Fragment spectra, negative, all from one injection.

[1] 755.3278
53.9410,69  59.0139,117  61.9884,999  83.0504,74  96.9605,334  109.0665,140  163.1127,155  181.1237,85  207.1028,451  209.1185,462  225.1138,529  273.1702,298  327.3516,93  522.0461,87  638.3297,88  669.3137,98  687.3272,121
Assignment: By mass alone: 109.0665 C7H9O-, 83.0504 C5H7O-, 59.0139 C2H3O2-. No confident formula. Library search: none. CE 27.5.

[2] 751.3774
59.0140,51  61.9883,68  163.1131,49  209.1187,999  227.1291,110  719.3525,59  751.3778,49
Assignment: Ranked ion formulas (unconfirmed): C35H59O17- 0.55. Assuming C35H59O17-: fragment formulas: 719.3525 C34H55O16-, 227.1291 C12H19O4-, 209.1187 C12H17O3-, 163.1131 C11H15O-, 59.0140 C2H3O2-. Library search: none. CE 27.5.

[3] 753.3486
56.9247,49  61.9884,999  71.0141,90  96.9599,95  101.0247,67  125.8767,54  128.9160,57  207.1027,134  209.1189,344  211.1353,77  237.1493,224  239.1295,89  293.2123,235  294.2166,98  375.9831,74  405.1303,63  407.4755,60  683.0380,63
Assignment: By mass alone: 101.0247 C4H5O3-, 71.0141 C3H3O2-. No confident formula. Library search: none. CE 27.5.

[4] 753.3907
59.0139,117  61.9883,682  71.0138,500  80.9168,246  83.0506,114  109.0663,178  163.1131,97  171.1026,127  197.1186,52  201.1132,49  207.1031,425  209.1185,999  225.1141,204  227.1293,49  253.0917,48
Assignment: By mass alone: 163.1131 C11H15O-, 109.0663 C7H9O-, 83.0506 C5H7O-, 71.0138 C3H3O2-, 59.0139 C2H3O2-. Ranked ion formulas (unconfirmed): C48H53N2O6- 0.23. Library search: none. CE 27.5.

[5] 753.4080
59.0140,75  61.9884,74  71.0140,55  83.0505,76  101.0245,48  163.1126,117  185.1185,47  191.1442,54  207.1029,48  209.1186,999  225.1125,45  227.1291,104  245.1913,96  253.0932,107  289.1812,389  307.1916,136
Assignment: By mass alone: 83.0505 C5H7O-, 71.0140 C3H3O2-, 59.0140 C2H3O2-. Ranked ion formulas (unconfirmed): C39H61O14- 0.50. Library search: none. CE 27.5.

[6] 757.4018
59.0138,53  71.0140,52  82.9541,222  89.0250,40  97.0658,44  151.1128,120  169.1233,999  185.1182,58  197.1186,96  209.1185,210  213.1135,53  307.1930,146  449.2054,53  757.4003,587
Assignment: Ion C38H61O15-, likely [M-H]- of C38H62O15; structure open. CE 27.5.
Annotated peaks: m/z 59.0138 C2H3O2-; m/z 71.0140 C3H3O2-; m/z 89.0250 C3H5O3-; m/z 97.0658 C6H9O-; m/z 151.1128 C10H15O-; m/z 169.1233 C10H17O2-; m/z 185.1182 C10H17O3-; m/z 197.1186 C11H17O3-; m/z 209.1185 C12H17O3-; m/z 213.1135 C11H17O4-; m/z 307.1930 C18H27O4-; m/z 757.4003 C38H61O15- precursor

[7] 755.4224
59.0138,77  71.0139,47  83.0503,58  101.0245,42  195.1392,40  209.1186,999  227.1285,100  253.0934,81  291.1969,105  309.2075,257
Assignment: Ranked ion formulas (unconfirmed): C39H63O14- 0.75. Assuming C39H63O14-: peaks explained: 309.2075 C18H29O4-, 291.1969 C18H27O3-, 253.0934 C9H17O8-, 227.1285 C12H19O4-, 209.1186 C12H17O3-, 195.1392 C12H19O2-, 101.0245 C4H5O3-, 83.0503 C5H7O-, 71.0139 C3H3O2-, 59.0138 C2H3O2-. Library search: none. CE 27.5.

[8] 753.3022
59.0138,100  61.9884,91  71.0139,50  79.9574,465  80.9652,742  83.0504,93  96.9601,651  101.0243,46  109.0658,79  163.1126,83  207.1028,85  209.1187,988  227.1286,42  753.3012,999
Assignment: By mass alone: 109.0658 C7H9O-, 83.0504 C5H7O-, 71.0139 C3H3O2-, 59.0138 C2H3O2-. Ranked ion formulas (unconfirmed): C38H49N4O8S2- 0.11. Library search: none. CE 27.5.

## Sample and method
Species named by the depositors: Cercis glabra
Instrument: Q Exactive
Title: Reference metabolome of Cercis glabra, several tissues, redundant spectra removed
